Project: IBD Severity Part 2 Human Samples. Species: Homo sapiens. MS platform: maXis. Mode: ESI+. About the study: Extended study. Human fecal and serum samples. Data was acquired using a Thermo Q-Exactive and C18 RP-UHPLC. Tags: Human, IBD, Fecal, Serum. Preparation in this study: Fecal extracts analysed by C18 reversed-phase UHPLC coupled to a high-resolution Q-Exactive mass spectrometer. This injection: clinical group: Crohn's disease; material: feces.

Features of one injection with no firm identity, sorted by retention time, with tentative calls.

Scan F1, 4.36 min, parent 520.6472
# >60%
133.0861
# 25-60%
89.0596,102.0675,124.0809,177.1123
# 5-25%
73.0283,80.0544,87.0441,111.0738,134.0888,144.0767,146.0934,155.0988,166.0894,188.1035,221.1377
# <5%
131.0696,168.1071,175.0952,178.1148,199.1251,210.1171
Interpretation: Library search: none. No confident formula. By mass alone: 144.0767 C5H10N3O2+, 133.0861 C6H13O3+, 89.0596 C4H9O2+, 87.0441 C4H7O2+, 73.0283 C3H5O2+. Often a marker: 133.0861 (polyethylene glycol unit), 89.0596 (polyethylene glycol unit); isomers are possible.

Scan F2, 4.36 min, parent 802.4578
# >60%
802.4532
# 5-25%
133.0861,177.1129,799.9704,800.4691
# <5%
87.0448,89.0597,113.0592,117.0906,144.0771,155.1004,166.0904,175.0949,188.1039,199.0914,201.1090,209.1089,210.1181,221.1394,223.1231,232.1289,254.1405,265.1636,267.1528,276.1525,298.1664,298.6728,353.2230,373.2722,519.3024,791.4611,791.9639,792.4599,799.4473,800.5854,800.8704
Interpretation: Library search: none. No confident formula. By mass alone: 133.0861 C6H13O3+, 89.0597 C4H9O2+. Often a marker: 133.0861 (polyethylene glycol unit), 89.0597 (polyethylene glycol unit); isomers are possible.

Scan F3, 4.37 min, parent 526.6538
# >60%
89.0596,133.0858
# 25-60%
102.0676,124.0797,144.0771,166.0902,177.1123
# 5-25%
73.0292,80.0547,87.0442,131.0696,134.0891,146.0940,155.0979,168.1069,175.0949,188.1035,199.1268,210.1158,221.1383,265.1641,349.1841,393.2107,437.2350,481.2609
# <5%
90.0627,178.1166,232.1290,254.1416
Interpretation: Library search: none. No confident formula. By mass alone: 133.0858 C6H13O3+, 89.0596 C4H9O2+, 87.0442 C4H7O2+. Often a marker: 133.0858 (polyethylene glycol unit), 89.0596 (polyethylene glycol unit); isomers are possible.
